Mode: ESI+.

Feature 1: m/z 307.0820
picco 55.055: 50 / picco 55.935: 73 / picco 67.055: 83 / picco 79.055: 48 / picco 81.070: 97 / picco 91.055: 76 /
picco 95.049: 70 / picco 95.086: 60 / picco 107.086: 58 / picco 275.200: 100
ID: Small ions: 107.086 C8H11+, 95.086 C7H11+, 91.055 C7H7+, 81.070 C6H9+, 79.055 C6H7+, 67.055 C5H7+, 55.055 C4H7+. Formula: undetermined. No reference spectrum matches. Retention 376 s.

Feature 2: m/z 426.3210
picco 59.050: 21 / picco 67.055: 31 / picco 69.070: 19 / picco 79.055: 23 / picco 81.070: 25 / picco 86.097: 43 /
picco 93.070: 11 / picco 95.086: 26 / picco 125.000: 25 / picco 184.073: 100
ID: Small ions: 95.086 C7H11+, 93.070 C7H9+, 86.097 C5H12N+, 81.070 C6H9+, 79.055 C6H7+, 69.070 C5H9+, 67.055 C5H7+, 59.050 C3H7O+. Formula: undetermined. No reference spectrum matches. Retention 376 s.

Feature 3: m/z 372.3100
picco 67.055: 34 [C5H7+] / picco 81.070: 39 [C6H9+] / picco 93.070: 36 [C7H9+] / picco 95.086: 32 [C7H11+] / picco 121.101: 31 [C9H13+] / picco 282.279: 50 [C18H36NO+ (loss of C3H6O3)] /
picco 283.282: 49 / picco 301.216: 47 / picco 319.226: 100 / picco 337.237: 58
ID: Ion formula probably C21H42NO4+. Likely class: Fatty Acyls. This scan alone may not settle the call. Retention 376 s.

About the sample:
Source: Papio
Instrument: Q Exactive
Preparation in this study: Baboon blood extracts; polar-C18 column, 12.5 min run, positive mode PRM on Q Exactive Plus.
Run details: material: blood; method: polar-C18, positive PRM, Q Exactive Plus
Title: Massive UTEP BB Pos PRM 04192019
Accession: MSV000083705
